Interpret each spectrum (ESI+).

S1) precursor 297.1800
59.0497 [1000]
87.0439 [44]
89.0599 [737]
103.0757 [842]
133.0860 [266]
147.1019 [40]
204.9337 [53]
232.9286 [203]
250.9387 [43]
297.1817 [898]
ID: Tentative composition C15H25N2O4+. Confidence 0.63. tR 2.5 min.
Assigned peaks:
  297.1817 precursor
  147.1019 C7H15O3+
  103.0757 C5H11O2+
  87.0439 C4H7O2+
  59.0497 C3H7O+

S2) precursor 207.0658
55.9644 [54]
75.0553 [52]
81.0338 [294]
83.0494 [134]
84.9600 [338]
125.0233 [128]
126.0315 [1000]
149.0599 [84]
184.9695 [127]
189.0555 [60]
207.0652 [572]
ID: Likely formula C11H10O4 ([M+H]+, ion C11H11O4+). Confidence 0.90. tR 2.5 min.
Possible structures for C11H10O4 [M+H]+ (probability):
  O=c1cc(CCc2ccco2)occ1O (in silico) 15%
  none of these 85%
Assigned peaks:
  207.0652 precursor
  189.0555 C11H9O3+
  149.0599 C9H9O2+
  126.0315 C6H6O3+•
  125.0233 C6H5O3+
  83.0494 C5H7O+
  81.0338 C5H5O+

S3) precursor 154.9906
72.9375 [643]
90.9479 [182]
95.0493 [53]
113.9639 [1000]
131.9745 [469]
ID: Likely inorganic or metal-containing ion. Confidence 0.80. tR 2.5 min.

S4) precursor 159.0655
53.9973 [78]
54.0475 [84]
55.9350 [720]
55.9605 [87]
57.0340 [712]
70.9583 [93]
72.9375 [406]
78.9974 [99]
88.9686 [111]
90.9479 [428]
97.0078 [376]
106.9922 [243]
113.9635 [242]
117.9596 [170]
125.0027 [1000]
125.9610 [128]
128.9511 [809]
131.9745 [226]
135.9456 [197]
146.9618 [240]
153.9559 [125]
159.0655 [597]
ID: Tentative composition C7H11O4+. A better scan would help confirm this. Some main peaks are unassigned, so the spectrum may be mixed. tR 2.6 min.

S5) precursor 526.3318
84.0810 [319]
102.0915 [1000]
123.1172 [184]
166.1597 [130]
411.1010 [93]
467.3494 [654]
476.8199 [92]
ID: Small ions: 166.1597 C11H20N+, 123.1172 C9H15+, 102.0915 C5H12NO+, 84.0810 C5H10N+. Ranked ion formulas (unconfirmed): C27H48N3O5S+ (84% of fragment height). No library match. tR 2.6 min.

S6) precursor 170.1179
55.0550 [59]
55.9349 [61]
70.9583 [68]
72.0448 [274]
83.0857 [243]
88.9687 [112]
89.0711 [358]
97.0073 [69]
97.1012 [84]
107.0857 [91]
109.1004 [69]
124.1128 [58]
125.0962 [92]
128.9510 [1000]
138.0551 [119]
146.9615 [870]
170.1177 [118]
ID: Composition C9H16NO2+; not identified further. Some main peaks are unassigned, so the spectrum may be mixed. tR 2.6 min.

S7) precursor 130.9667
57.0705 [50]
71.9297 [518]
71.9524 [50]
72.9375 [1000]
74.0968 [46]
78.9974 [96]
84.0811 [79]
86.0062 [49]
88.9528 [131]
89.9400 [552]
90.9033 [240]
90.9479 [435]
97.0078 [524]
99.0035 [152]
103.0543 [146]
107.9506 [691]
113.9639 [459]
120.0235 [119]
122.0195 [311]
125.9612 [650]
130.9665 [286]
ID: Reads as iron adduct ion (FeC2H5NO2+). Confidence 0.97. tR 2.6 min.

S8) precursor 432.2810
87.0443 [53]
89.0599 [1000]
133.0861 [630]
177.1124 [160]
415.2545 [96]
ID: [M+NH4]+ of C18H38O10, probably Nonaethylene glycol, OCCOCCOCCOCCOCCOCCOCCOCCOCCO. Likely class: Organooxygen compounds. Confidence 0.88. tR 2.6 min.
Possible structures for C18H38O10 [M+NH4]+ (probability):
  Nonaethylene glycol, OCCOCCOCCOCCOCCOCCOCCOCCOCCO 88%
  none of these 12%
Assigned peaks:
  415.2545 C18H39O10+
  177.1124 C8H17O4+ from *CCOCCOCCOCCO
  133.0861 C6H13O3+ from *CCOCCOCCO
  89.0599 C4H9O2+ from *CCOCCO
  87.0443 C4H7O2+

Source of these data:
Organism: Homo sapiens
Mass spectrometer: Q Exactive
This injection: extract: 80% methanol; time: waking; material: saliva
Title: SEED - Saliva Dataset
Repository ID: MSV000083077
